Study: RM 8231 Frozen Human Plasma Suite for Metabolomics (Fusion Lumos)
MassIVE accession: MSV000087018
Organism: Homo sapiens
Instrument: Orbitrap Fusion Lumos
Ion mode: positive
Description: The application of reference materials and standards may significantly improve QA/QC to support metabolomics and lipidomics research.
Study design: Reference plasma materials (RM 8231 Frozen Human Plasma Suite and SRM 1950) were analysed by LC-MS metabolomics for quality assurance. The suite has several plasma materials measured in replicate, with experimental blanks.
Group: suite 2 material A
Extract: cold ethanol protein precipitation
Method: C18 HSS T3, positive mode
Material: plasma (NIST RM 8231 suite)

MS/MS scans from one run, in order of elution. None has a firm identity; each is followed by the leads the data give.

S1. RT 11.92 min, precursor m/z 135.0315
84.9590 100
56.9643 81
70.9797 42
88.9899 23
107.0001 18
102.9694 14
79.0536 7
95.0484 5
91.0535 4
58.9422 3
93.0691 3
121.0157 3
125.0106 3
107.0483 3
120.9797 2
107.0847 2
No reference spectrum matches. Formula: undetermined. Mass differences fit C2H4 to 107.0001, C2H6O to 88.9899.

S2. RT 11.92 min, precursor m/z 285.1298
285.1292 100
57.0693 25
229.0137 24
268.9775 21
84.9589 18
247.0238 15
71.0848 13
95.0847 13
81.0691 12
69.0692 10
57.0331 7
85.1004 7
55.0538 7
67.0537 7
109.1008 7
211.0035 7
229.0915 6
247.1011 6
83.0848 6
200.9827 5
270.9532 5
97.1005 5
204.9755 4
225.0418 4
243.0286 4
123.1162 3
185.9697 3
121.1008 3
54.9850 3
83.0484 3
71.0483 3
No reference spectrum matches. Formula: undetermined. Low-mass fragments fit 123.1162 C9H15+, 121.1008 C9H13+, 109.1008 C8H13+, 97.1005 C7H13+, 95.0847 C7H11+, 85.1004 C6H13+, 83.0848 C6H11+, 83.0484 C5H7O+, 81.0691 C6H9+, 71.0848 C5H11+, 71.0483 C4H7O+, 69.0692 C5H9+, 67.0537 C5H7+, 57.0693 C4H9+, 57.0331 C3H5O+, 55.0538 C4H7+.

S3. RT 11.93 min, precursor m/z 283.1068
241.0960 100 C14H13N2O2+ loss of C2H2O
226.0728 50 C13H10N2O2+•
184.9686 45
202.9790 44
268.9780 41
270.9928 31
156.9737 27
213.1010 25 C13H13N2O+ loss of C3H2O2
255.1115 22 C15H15N2O2+ loss of CO
240.0880 20 C14H12N2O2+•
198.0773 20 C12H10N2O+•
213.0004 18
231.0102 18
283.1076 18 C16H15N2O3+ precursor
225.0646 16 C13H9N2O2+ loss of C3H6O
174.9843 16
57.0694 14 C4H9+
135.0988 14
134.0955 13
212.0936 13 C13H12N2O+•
241.0311 13
229.0959 12 C13H13N2O2+ loss of C3H2O
254.9616 12
55.0175 10 C3H3O+
269.0636 10
69.0695 10 C5H9+
95.0848 9
259.0409 9
81.0694 8 C6H9+
84.9590 8
209.1074 7
83.0849 7
67.0537 7 C5H7+
266.9976 7
97.1008 5
89.0597 5
Ion formula probably C16H15N2O3+. Confidence 0.74.

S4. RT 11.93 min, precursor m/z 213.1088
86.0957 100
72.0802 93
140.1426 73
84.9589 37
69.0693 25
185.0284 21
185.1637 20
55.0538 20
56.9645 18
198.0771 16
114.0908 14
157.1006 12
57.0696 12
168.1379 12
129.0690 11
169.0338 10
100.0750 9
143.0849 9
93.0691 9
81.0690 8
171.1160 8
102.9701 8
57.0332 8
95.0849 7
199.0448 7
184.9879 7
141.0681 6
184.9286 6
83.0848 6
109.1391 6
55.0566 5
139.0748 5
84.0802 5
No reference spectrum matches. Formula: undetermined. Low-mass fragments fit 139.0748 C8H11O2+, 84.0802 C5H10N+, 83.0848 C6H11+, 72.0802 C4H10N+, 69.0693 C5H9+, 57.0696 C4H9+, 57.0332 C3H5O+, 55.0538 C4H7+.

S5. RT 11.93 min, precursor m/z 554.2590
263.1378 100 C14H19N2O3+
70.0645 91 C4H8N+
177.1012 23 C10H13N2O+
185.0911 15 C8H13N2O3+
120.0799 15 C8H10N+
157.0963 14 C7H13N2O2+
350.1697 12
205.0961 10 C11H13N2O2+
332.1608 5
166.0848 4 C9H12NO2+
139.0856 4 C7H11N2O+
107.9661 4
167.0806 3
536.2455 3
261.1206 3
80.9473 3
215.1153 2
[M+H]+ of C28H35N5O7; probably NCC(=O)NC(Cc1ccccc1)C(=O)NC(CO)C(=O)N1CCCC1C(=O)NC(Cc1ccccc1)C(=O)O or a near isomer. Class: Polypeptides. Confidence 0.76.
Structure candidates for C28H35N5O7 [M+H]+, most likely first: NCC(=O)NC(Cc1ccccc1)C(=O)NC(CO)C(=O)N1CCCC1C(=O)NC(Cc1ccccc1)C(=O)O 76%; other 24%

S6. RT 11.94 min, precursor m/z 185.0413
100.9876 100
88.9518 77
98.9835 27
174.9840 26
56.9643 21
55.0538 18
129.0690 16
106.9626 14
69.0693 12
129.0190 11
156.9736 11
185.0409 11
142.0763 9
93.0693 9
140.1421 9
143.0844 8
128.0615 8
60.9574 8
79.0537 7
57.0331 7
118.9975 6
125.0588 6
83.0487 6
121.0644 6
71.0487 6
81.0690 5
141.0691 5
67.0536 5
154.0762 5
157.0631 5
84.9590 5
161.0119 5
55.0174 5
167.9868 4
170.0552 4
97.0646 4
Ion formula probably C6H10NaO5+. Another ion of the same compound would help confirm this.

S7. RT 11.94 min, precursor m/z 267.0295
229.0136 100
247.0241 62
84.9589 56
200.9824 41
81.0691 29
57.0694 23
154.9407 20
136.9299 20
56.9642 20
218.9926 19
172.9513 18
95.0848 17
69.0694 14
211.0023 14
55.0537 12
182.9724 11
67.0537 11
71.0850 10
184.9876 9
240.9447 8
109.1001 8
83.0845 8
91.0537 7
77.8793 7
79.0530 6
Likely metal adduct ion. Confidence 0.58.

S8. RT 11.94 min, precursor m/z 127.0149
98.9833 100 H4O4P+ loss of C2H4
55.0174 11
62.9285 8
53.0382 7
81.0328 4
113.0180 3
71.0485 3
109.0275 3
127.0147 2 C2H8O4P+ precursor
[M+H]+ of C2H7O4P; best candidate, uncertain: Ethyl dihydrogen phosphate, CCOP(=O)(O)O. Confidence 0.60.
Structure candidates for C2H7O4P [M+H]+, most likely first: Ethyl dihydrogen phosphate, CCOP(=O)(O)O 60%; other 40%

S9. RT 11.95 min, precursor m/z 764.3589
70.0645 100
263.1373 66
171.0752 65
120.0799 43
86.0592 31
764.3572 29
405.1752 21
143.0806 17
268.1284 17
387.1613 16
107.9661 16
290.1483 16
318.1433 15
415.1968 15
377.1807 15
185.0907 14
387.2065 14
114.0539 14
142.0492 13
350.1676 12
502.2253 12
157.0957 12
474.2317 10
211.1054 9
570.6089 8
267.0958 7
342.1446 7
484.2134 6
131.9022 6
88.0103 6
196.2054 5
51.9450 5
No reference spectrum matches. Formula: undetermined. Low-mass fragments fit 171.0752 C7H11N2O3+, 157.0957 C7H13N2O2+, 143.0806 C6H11N2O2+, 142.0492 C6H8NO3+, 120.0799 C8H10N+, 114.0539 C5H8NO2+, 86.0592 C4H8NO+, 70.0645 C4H8N+. Commonly read as 120.0799 (phenylalanine immonium), 70.0645 (proline immonium), though other structures fit.

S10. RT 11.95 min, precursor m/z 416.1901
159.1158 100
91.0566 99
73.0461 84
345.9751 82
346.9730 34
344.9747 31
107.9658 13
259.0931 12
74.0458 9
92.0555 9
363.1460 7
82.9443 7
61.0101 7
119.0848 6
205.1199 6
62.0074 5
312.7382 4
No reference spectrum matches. Formula: undetermined. Low-mass fragments fit 159.1158 C12H15+, 119.0848 C9H11+.

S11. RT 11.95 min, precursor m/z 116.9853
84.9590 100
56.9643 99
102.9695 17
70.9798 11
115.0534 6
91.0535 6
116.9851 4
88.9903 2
Likely inorganic or metal-containing ion. Confidence 0.80.

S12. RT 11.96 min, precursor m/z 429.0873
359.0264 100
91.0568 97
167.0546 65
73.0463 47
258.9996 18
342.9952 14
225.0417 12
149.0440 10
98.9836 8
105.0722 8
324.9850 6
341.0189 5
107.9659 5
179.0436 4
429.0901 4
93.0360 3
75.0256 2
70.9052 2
Likely siloxane background ion. Confidence 0.95.

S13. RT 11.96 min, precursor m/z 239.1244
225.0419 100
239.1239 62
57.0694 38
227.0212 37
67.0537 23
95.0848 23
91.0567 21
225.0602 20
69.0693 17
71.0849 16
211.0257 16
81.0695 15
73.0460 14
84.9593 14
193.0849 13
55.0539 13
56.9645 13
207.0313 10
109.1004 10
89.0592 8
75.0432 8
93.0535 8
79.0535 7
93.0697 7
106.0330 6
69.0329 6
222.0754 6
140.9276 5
Ion formula probably C11H20NaO4+. This spectrum alone may not be enough to confirm it.

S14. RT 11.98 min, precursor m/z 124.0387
112.0385 100
124.0384 98 C6H6NO2+ precursor
96.0436 79 C5H6NO+ loss of CO
59.9298 69
59.9400 64
81.0521 54
80.0488 37 C5H6N+ loss of CO2
68.0489 17 C4H6N+ loss of C2O2
97.0470 13
109.9662 12
96.0801 12
58.9322 10
78.0332 10 C5H4N+ loss of CH2O2
79.0535 8
82.0645 7
53.0382 6 C4H5+ loss of C2HNO2
69.0441 6
77.9503 5
55.0288 5
56.0491 4
110.0590 4
67.0289 4
79.0366 4
54.0415 4
94.0281 4
55.0540 4
65.0380 4
67.0537 3
68.0571 3
51.0226 3
106.0642 3
109.0518 3
54.0335 3
96.0868 3
107.0315 3
107.9605 3
Ion C6H6NO2+, likely [M+H]+ of C6H5NO2; structure open. Confidence 0.72.
Structure candidates for C6H5NO2 [M+H]+, most likely first: nicotinic acid, O=C(O)c1cccnc1 22%; 5-hydroxypyridine-2-carbaldehyde, O=Cc1ccc(O)cn1 11%; other 67%

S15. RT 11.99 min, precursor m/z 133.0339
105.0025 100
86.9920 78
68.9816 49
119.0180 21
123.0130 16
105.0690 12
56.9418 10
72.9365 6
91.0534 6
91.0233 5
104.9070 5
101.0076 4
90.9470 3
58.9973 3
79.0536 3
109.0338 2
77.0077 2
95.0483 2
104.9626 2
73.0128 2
Likely magnesium adduct ion: MgC3H9O4+. Confidence 0.97.

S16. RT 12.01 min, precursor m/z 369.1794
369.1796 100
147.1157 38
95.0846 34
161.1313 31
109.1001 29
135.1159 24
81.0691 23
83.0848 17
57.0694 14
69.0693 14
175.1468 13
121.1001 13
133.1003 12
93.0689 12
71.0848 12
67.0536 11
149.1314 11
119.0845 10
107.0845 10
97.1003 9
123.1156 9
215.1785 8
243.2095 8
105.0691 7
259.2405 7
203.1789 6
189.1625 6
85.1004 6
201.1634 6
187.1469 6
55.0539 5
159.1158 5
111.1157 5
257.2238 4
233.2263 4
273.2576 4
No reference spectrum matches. Formula: undetermined. Low-mass fragments fit 161.1313 C12H17+, 159.1158 C12H15+, 149.1314 C11H17+, 147.1157 C11H15+, 135.1159 C10H15+, 133.1003 C10H13+, 123.1156 C9H15+, 121.1001 C9H13+, 119.0845 C9H11+, 111.1157 C8H15+, 109.1001 C8H13+, 107.0845 C8H11+, 105.0691 C8H9+, 97.1003 C7H13+, 95.0846 C7H11+, 93.0689 C7H9+, 85.1004 C6H13+, 83.0848 C6H11+, 81.0691 C6H9+, 71.0848 C5H11+, 69.0693 C5H9+, 67.0536 C5H7+, 57.0694 C4H9+, 55.0539 C4H7+.
